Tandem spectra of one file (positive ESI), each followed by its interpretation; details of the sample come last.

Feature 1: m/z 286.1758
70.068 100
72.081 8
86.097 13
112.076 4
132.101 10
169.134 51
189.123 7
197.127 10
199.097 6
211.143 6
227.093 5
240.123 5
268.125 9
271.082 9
The ion is C13H24N3O4+. tR 99 s.

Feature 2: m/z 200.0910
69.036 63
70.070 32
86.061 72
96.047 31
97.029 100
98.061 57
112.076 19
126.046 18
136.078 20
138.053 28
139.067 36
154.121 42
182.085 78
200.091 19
Ion C9H14NO4+, likely [M+H]+ of C9H13NO4; structure open. Some main peaks are unassigned, so the spectrum may be mixed. tR 100 s.

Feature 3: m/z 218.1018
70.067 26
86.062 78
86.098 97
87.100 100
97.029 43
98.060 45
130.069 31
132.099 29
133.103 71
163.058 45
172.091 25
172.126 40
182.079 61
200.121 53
By mass alone: 86.098 C5H12N+. Often a marker: 86.098 (leucine or isoleucine immonium); isomers are possible. tR 100 s.

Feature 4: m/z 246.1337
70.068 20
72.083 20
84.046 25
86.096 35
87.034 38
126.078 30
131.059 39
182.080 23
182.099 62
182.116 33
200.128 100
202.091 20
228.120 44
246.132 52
Tentative composition C11H20NO5+. tR 100 s.

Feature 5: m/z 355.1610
70.067 93
84.045 81 C4H6NO+
86.098 71
116.071 45 C5H10NO2+
129.066 32 C5H9N2O2+
130.048 46
132.103 76
133.109 26
147.076 30 C5H11N2O3+
178.074 27
181.096 100 C9H13N2O2+
206.113 30 C7H16N3O4+
209.091 63 C10H13N2O3+
337.150 32 C15H21N4O5+
Ion C15H23N4O6+, likely [M+H]+ of C15H22N4O6; structure open. (p = 0.85). tR 100 s.
Ranked candidates: Glu-Pro-Gln, NC(=O)CCC(NC(=O)C1CCCN1C(=O)C(N)CCC(=O)O)C(=O)O as [M+H-H2O]+ (0.19) | NC(=O)CCC(NC(=O)C1CCCN1C(=O)C1CCC(=O)N1)C(=O)O as [M+H]+ (in silico) (0.15) | not listed (0.66)

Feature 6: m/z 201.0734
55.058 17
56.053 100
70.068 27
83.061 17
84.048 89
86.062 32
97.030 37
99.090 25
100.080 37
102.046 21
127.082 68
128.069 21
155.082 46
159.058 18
Tentative composition C7H14NaO5+. This spectrum alone may not be enough to confirm it. Some main peaks are unassigned, so the spectrum may be mixed. tR 101 s.

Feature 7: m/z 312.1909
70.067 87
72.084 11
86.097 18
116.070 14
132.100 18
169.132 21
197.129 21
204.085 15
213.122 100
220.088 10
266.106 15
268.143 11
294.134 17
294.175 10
The ion is C15H26N3O4+. A better scan would help confirm this. tR 101 s.

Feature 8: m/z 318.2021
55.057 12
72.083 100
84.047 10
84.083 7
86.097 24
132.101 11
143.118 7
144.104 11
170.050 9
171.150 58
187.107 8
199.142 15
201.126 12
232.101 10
The ion is C14H28N3O5+. A better scan would help confirm this. tR 101 s.

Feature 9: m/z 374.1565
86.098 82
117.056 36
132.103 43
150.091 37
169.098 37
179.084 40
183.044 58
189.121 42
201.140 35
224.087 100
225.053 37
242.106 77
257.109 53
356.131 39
By mass alone: 132.103 C6H14NO2+. tR 102 s.

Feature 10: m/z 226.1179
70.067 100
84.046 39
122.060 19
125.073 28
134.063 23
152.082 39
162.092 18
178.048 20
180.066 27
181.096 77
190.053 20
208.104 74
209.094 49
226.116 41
Tentative composition C10H16N3O3+. tR 102 s.

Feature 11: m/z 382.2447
86.096 29 C5H12N+
95.063 6
110.071 56 C5H8N3+
132.102 13 C6H14NO2+
136.038 6
136.075 8
156.075 100
174.098 9 C5H12N5O2+
199.182 11 C11H23N2O+
207.108 21 C6H15N4O4+
269.151 10 C13H21N2O4+
269.165 7 C17H21N2O+
364.130 9
364.158 8
Tentative composition C18H32N5O4+. (p = 0.62). tR 103 s.

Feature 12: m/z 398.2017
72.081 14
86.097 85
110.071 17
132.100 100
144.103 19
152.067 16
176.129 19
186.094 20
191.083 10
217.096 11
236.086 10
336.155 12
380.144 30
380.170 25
By mass alone: 144.103 C7H14NO2+, 86.097 C5H12N+, 72.081 C4H10N+. Often a marker: 86.097 (leucine or isoleucine immonium); isomers are possible. tR 103 s.

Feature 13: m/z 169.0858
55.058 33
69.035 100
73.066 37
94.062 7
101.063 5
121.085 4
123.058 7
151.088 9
Tentative composition C9H13O3+. Another ion of the same compound would help confirm this. Some main peaks are unassigned, so the spectrum may be mixed. tR 103 s.

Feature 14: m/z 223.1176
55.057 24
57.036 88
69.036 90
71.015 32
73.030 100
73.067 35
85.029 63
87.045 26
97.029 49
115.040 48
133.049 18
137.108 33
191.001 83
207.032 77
Ion C9H19O6+, likely [M+H]+ of C9H18O6; structure open. Some main peaks are unassigned, so the spectrum may be mixed. tR 104 s.

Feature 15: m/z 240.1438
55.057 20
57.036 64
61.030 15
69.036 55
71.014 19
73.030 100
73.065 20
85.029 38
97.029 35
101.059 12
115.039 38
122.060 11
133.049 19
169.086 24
Ion C9H22NO6+, likely [M+NH4]+ of C9H18O6; structure open. Some main peaks are unassigned, so the spectrum may be mixed. tR 104 s.

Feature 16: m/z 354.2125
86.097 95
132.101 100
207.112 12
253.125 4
By mass alone: 86.097 C5H12N+. Often a marker: 86.097 (leucine or isoleucine immonium); isomers are possible. tR 104 s.

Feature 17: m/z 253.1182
77.040 9
91.054 6 C7H7+
93.071 5 C7H9+
103.055 30 C8H7+
120.081 100 C8H10N+
Likely H-Phe-Ser-OH, NC(Cc1ccccc1)C(=O)NC(CO)C(=O)O or a close isomer (C12H16N2O4, [M+H]+). Likely class: Carboxylic acids and derivatives. (p = 0.73). tR 105 s.
Ranked candidates for C12H16N2O4 [M+H]+: H-Phe-Ser-OH, NC(Cc1ccccc1)C(=O)NC(CO)C(=O)O (0.73) | not listed (0.27)

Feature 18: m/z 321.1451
100.076 10 C5H10NO+
115.054 15 C9H7+
130.086 13 C6H12NO2+
133.064 11
143.049 28 C10H7O+
144.104 19
160.078 16
161.059 96 C10H9O2+
176.074 29
178.085 100 C10H12NO2+
205.091 12
275.126 11
275.155 11
321.143 67 precursor
Tentative composition C16H21N2O5+. (p = 0.54). tR 105 s.
Ranked candidates for C16H20N2O5 [M+H]+: CC(C)(C)OOC1(CCc2ccccc2)C(=O)NC(=O)NC1=O (0.18) | not listed (0.82)

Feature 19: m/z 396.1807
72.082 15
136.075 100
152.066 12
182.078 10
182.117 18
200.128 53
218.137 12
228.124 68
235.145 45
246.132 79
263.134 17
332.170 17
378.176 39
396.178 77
By mass alone: 72.082 C4H10N+. tR 105 s.

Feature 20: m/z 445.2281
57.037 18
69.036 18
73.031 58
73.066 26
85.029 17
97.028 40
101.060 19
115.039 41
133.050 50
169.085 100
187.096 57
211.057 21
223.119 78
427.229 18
The ion at 223.119 would be the monomer if this is a proton-bound dimer. By mass alone: 115.039 C5H7O3+, 85.029 C4H5O2+, 73.066 C4H9O+. tR 105 s.

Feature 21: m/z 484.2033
70.068 31
84.046 25
130.047 32
181.097 100 C9H13N2O2+
197.138 28
209.098 36
240.092 69
240.116 44
245.096 41
258.111 49
259.093 42 C10H15N2O6+
276.122 41 C15H18NO4+
337.145 46
484.203 82 precursor
Ion C20H30N5O9+, likely [M+H]+ of C20H29N5O9; structure open. A better scan would help confirm this. (p = 0.76). tR 105 s.

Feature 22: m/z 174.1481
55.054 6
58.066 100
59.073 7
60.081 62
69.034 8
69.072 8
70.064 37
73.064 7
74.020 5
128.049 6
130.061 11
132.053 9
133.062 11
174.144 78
Candidate ion formulas, none certain: C9H20NO2+ (score 0.66, explains 56%). The first would be C9H19NO2 as [M+H]+. If C9H20NO2+: assigned ions: 73.064 C4H9O+, 70.064 C4H8N+, 69.034 C4H5O+, 60.081 C3H10N+, 58.066 C3H8N+, 55.054 C4H7+. tR 105 s.

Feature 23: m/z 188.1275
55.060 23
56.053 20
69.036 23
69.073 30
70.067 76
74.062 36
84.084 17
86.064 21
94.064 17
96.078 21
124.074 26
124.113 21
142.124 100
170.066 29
Ion C9H18NO3+, likely [M+H]+ of C9H17NO3; structure open. Some main peaks are unassigned, so the spectrum may be mixed. tR 105 s.

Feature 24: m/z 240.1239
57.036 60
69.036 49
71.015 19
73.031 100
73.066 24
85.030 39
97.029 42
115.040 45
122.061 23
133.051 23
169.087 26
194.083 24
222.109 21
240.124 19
Tentative composition C12H18NO4+. This spectrum alone may not be enough to confirm it. Some main peaks are unassigned, so the spectrum may be mixed. tR 106 s.

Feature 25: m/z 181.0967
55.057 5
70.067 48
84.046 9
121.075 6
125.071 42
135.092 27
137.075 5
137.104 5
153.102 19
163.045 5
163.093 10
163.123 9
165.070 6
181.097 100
The ion is C9H13N2O2+. tR 107 s.

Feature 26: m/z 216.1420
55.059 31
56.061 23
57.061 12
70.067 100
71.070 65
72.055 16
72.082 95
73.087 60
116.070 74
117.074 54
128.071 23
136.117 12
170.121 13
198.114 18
The ion is C10H19N2O3+. The selected precursor is its M+1 isotope peak. tR 107 s.

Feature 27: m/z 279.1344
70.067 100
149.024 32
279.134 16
Tentative composition C14H19N2O4+. This spectrum alone may not be enough to confirm it. Some main peaks are unassigned, so the spectrum may be mixed. tR 108 s.

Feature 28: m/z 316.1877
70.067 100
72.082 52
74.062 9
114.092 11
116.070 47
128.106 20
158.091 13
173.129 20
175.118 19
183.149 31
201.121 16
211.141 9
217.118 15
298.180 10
Ion C14H26N3O5+, likely [M+H]+ of C14H25N3O5; structure open. tR 108 s.

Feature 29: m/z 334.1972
72.082 9 C4H10N+
74.061 12 C3H8NO+
86.097 58 C5H12N+
101.072 8 C4H9N2O+
142.123 19 C8H16NO+
143.121 7
173.128 59 C8H17N2O2+
185.092 8 C8H13N2O3+
187.145 100 C9H19N2O2+
201.126 7
203.105 6
215.138 13 C10H19N2O3+
221.109 6
316.129 9
[M+H]+ of C14H27N3O6; a weak lead is Leu-Thr-Thr, CC(C)CC(N)C(=O)NC(C(=O)NC(C(=O)O)C(C)O)C(C)O or something close to it. (p = 0.51). tR 108 s.
Ranked candidates for C14H27N3O6 [M+H]+: Leu-Thr-Thr, CC(C)CC(N)C(=O)NC(C(=O)NC(C(=O)O)C(C)O)C(C)O (0.28) | Ile-Thr-Thr, CCC(C)C(N)C(=O)NC(C(=O)NC(C(=O)O)C(C)O)C(C)O (0.08) | not listed (0.64)

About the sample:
Source given for the study: vinegar
MS platform: Agilent 5977B,  TripleTOF5600
Material: commercial vinegar
Data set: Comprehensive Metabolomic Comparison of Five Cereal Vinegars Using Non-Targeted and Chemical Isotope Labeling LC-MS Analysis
